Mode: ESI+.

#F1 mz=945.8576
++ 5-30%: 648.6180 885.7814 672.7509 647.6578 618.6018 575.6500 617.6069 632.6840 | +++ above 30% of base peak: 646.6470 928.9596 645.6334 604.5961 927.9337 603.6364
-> Ion formula probably C59H113N2O6+. This ion alone may not settle the call. tR 29.0 min.

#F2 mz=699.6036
+ below 5%: 304.2327 149.1324 135.1167 175.1480 109.1010 95.0852 243.2110 121.1012 | ++ 5-30%: 397.3824 [C29H49+] 161.1323 [C12H17+] 147.1167 [C11H15+] | +++ above 30% of base peak: 303.2291 [C18H32NaO2+] 699.6032 [precursor]
-> Likely SE 29:1/18:2, CCCCCC=CCC=CCCCCCCCC(=O)OC1CCC2(C)C(=CCC3C2CCC2(C)C(C(C)CCC(CC)C(C)C)CCC32)C1 or a close isomer (C47H80O2, [M+Na]+). Confidence 0.78. tR 29.1 min.
Structure candidates for C47H80O2 [M+Na]+, most likely first: SE 29:1/18:2, CCCCCC=CCC=CCCCCCCCC(=O)OC1CCC2(C)C(=CCC3C2CCC2(C)C(C(C)CCC(CC)C(C)C)CCC32)C1 (78%); something else (22%)

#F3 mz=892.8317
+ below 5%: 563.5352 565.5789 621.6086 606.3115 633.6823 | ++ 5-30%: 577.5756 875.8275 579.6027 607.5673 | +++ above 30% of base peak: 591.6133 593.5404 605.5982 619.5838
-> The ion is C56H110NO6+. This scan alone may not settle the call. tR 29.2 min.

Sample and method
Acquired on: LTQ Velos ETD
Run type: pooled QC
Method: LC-MS/MS lipidomics, positive mode
Study: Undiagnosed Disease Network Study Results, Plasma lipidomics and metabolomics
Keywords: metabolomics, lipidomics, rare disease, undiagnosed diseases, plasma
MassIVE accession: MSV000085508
